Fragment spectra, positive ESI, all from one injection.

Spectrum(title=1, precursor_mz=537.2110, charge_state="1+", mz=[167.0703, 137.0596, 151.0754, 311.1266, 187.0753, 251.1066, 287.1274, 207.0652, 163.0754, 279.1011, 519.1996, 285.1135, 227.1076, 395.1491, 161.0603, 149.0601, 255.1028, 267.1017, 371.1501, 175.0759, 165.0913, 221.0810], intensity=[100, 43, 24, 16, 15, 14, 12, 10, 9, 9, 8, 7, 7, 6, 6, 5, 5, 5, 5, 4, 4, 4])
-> Tentative composition C30H33O9+. RT 3.1 min.
Ranked candidates for C30H32O9 [M+H]+: 0.14 Isolappaol A, COc1cc(CC2COC(=O)C2Cc2cc(OC)c3c(c2)C(CO)C(c2ccc(O)c(OC)c2)O3)ccc1O | 0.07 COc1cc(C2Oc3c(OC)cc(C4OCC5C(c6ccc(O)c(OC)c6)OCC45)cc3C2CO)ccc1O | 0.03 COc1cc(CC2COC(=O)C2Cc2cc(OC)c3c(c2)OC(c2ccc(O)c(OC)c2)C3CO)ccc1O | 0.76 not listed

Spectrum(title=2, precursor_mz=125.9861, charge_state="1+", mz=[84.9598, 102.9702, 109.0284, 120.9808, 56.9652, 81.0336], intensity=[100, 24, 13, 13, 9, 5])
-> Likely calcium adduct ion: CaC3H4NO2+. RT 3.1 min.

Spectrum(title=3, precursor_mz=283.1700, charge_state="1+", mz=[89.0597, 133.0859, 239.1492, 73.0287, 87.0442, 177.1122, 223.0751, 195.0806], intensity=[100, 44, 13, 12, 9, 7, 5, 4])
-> By mass alone: 89.0597 C4H9O2+, 87.0442 C4H7O2+, 73.0287 C3H5O2+. Often a marker: 89.0597 (polyethylene glycol unit); isomers are possible. RT 3.1 min.

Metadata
Source given for the study: environmental samples
Instrument: Q Exactive
Preparation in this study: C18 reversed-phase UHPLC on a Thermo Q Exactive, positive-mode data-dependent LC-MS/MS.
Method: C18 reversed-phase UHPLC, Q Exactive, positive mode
Data set: EMP 500 Metabolomics
